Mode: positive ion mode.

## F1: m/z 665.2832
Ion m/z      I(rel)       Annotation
211.085      14           C10H13NO4+•
231.108      15
241.098      23           C14H13N2O2+
255.112      34           C15H15N2O2+
283.104      32           C11H15N4O5+
301.122      92           C21H17O2+
315.139      16
333.148      100          C22H21O3+
334.149      30
497.093      14           C22H17N4O10+ loss of C12H24
Annotation?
Best ion formula, uncertain: C34H41N4O10+. This scan alone may not settle the call. Retention 3.4 min.

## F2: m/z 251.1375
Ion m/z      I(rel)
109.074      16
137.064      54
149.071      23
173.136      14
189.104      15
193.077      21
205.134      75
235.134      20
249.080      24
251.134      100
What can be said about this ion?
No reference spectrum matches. Formula: undetermined. Retention 3.4 min.

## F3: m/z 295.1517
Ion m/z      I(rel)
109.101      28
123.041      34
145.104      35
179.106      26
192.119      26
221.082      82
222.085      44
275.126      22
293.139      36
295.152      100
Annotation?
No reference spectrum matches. Formula: undetermined. Small ions: 109.101 C8H13+. Retention 3.6 min.

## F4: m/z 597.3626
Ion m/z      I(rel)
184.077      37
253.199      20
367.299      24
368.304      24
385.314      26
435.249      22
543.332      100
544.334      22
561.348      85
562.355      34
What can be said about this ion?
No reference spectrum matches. Formula: undetermined. Neutral losses: 3 H2O to 543.332. Retention 4.2 min.

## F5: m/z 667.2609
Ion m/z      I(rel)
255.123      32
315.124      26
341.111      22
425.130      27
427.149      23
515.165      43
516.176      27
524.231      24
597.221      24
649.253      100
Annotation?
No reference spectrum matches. Tentative formulas, best first: C33H39N4O11+, score 0.16. Retention 3.6 min.

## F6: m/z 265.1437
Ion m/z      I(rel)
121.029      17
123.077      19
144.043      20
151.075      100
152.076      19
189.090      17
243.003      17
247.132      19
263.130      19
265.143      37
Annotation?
[M+H]+ of C15H20O4; a weak lead is Gamma-CEHC, Cc1c(O)cc2c(c1C)OC(C)(CCC(=O)O)CC2 or something close to it. Some main peaks are unassigned, so the spectrum may be mixed. Retention 2.7 min.

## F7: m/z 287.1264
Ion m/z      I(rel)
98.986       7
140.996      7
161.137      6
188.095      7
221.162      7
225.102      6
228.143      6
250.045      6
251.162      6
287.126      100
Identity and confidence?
Best ion formula, uncertain: C15H20NaO4+. Another ion of the same compound would help confirm this. Retention 4.3 min.

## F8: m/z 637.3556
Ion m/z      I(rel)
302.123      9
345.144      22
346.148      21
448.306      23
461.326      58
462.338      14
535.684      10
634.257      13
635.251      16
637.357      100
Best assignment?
Composition C32H54NaO11+; not identified further. Another ion of the same compound would help confirm this. Retention 4.2 min.

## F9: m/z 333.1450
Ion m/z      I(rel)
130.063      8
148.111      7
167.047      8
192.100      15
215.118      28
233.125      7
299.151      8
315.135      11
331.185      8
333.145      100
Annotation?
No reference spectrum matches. Formula: undetermined. Neutral losses: H2O to 315.135. Retention 2.5 min.

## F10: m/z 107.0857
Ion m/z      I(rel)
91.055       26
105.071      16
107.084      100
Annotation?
Composition C8H11+; not identified further. May be an in-source fragment. Retention 4.1 min.

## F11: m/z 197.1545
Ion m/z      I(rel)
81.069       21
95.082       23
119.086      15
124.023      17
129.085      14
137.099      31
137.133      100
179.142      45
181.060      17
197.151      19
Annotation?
Best ion formula, uncertain: C12H21O2+. Retention 4.2 min.

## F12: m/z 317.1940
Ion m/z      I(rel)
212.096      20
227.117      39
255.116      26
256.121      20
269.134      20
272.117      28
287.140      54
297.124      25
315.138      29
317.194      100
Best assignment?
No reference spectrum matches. Formula: undetermined. Retention 3.5 min.

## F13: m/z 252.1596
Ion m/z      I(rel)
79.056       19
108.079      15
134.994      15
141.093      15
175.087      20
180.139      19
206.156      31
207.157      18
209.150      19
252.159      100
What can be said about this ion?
Best ion formula, uncertain: C14H22NO3+. Retention 4.6 min.

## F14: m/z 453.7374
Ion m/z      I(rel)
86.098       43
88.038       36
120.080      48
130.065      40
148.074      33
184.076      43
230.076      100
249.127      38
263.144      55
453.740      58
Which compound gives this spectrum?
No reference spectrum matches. Formula: undetermined. Small ions: 130.065 C9H8N+. Often a marker: 130.065 (indole methylene); isomers are possible. Retention 2.8 min.

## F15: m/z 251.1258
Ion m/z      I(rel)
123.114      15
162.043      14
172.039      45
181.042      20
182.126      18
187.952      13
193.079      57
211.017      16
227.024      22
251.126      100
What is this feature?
Best ion formula, uncertain: C12H20NaO4+. Another ion of the same compound would help confirm this. Some main peaks are unassigned, so the spectrum may be mixed. Retention 2.5 min.

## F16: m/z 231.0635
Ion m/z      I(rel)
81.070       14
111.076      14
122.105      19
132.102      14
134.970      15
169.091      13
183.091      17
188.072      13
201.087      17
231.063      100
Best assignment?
Best ion formula, uncertain: C11H12NaO4+. Another ion of the same compound would help confirm this. Some main peaks are unassigned, so the spectrum may be mixed. Retention 4.5 min.

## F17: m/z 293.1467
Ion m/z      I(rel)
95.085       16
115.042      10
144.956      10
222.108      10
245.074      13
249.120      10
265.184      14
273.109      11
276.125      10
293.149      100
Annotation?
Composition C13H22N2NaO4+; not identified further. Another ion of the same compound would help confirm this. Retention 2.9 min.

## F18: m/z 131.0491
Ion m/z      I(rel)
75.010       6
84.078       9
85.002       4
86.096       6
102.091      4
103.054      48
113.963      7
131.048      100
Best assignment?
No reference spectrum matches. Formula: undetermined. Neutral losses: CO to 103.054. Small ions: 103.054 C8H7+. Retention 2.7 min.

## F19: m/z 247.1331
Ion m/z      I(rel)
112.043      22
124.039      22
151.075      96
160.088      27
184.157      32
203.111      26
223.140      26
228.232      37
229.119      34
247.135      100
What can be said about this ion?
Composition C15H19O3+; not identified further. Retention 4.3 min.

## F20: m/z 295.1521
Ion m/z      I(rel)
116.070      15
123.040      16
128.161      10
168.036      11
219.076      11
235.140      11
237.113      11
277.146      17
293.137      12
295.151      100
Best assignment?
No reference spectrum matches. Formula: undetermined. Retention 2.6 min.

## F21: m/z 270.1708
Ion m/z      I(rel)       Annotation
136.077      12           C8H10NO+ loss of C6H14O3
146.093      11
178.086      8
183.071      8
192.139      11           C12H18NO+ loss of C2H6O3
196.096      6            C10H14NO3+ loss of C4H10O
206.153      13
252.160      100          C14H22NO3+ loss of H2O
253.163      10
270.169      13           C14H24NO4+ (precursor)
Which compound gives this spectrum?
Best ion formula, uncertain: C14H24NO4+. Retention 4.6 min.

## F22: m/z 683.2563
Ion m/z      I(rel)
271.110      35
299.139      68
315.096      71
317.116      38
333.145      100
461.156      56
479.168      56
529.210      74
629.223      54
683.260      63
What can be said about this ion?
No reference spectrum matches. Formula: undetermined. Neutral losses: 3 H2O to 629.223. Retention 4.3 min.

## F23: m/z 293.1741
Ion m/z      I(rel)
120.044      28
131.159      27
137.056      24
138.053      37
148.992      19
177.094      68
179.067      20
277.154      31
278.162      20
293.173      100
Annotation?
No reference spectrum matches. Formula: undetermined. Retention 4.2 min.

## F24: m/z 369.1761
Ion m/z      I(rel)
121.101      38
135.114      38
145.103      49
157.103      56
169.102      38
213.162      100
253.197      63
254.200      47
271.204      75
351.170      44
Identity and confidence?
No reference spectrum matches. Formula: undetermined. Small ions: 169.102 C13H13+, 121.101 C9H13+. Retention 4.4 min.

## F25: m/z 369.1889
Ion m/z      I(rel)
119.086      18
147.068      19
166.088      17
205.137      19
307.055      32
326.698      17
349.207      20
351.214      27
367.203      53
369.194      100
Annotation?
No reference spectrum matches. Formula: undetermined. Small ions: 119.086 C9H11+. Retention 3.5 min.

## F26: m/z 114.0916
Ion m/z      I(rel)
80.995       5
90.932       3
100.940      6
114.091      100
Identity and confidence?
Composition C6H12NO+; not identified further. Retention 4.6 min.

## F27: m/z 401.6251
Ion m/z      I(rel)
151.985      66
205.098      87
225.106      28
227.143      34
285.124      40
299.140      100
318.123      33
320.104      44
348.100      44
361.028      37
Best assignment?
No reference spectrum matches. Formula: undetermined. Retention 3.8 min.

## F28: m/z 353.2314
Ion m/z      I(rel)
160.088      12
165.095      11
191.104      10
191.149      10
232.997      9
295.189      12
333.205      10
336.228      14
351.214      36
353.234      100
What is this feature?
Best ion formula, uncertain: C20H33O5+. This scan alone may not settle the call. Retention 4.6 min.

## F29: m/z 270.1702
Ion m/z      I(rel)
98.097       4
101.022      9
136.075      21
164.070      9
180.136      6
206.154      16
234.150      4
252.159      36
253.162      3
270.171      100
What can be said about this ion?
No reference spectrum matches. Tentative formulas, best first: C14H24NO4+, score 0.95. Top candidate: [M+H]+ of C14H23NO4. Assuming C14H24NO4+: peaks explained: 252.159 C14H22NO3+, 234.150 C14H20NO2+, 206.154 C13H20NO+, 136.075 C8H10NO+, 98.097 C6H12N+. Neutral losses: H2O to 252.159, 2 H2O to 234.150, CH2O2 + H2O to 206.154. Retention 3.1 min.

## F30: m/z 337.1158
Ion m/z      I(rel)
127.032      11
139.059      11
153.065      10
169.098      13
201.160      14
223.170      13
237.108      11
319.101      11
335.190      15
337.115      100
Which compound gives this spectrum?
Best ion formula, uncertain: C17H18N2NaO4+. Another ion of the same compound would help confirm this. Retention 4.2 min.

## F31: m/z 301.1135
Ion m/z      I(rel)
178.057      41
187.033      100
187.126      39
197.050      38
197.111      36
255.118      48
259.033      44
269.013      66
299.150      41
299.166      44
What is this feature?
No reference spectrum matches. Formula: undetermined. Retention 3.6 min.

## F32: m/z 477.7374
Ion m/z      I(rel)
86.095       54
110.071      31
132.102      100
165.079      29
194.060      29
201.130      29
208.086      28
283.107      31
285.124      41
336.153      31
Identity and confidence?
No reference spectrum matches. Formula: undetermined. Small ions: 132.102 C6H14NO2+, 110.071 C5H8N3+. Often a marker: 110.071 (histidine immonium); isomers are possible. Retention 3.0 min.

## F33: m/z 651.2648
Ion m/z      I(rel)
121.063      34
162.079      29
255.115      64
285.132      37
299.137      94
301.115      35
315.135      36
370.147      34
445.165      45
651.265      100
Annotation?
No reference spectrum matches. Formula: undetermined. Retention 4.6 min.

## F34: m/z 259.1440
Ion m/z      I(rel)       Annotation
115.054      5            C9H7+ loss of C6H12N2O2
116.070      47           C5H10NO2+ loss of C10H9N
117.071      7
144.080      38           C10H10N+ loss of C5H9NO2
145.016      5
193.078      6
194.915      6
196.114      23
241.135      7
259.146      100          C15H19N2O2+ (precursor)
Identity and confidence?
C15H19N2O2+; most likely C15H18N2O2 as [M+H]+. No structure assigned. Retention 2.9 min.

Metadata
Organism or sample type: Homo sapiens
Acquired on: maXis 4G
Preparation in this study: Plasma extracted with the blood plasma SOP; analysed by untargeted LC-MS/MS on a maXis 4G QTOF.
Clinical group: healthy
Material: blood plasma
Dataset: Nobel twin study blood plasma
Keywords: blood, serum, twins, NAFLD, Cirrhosis
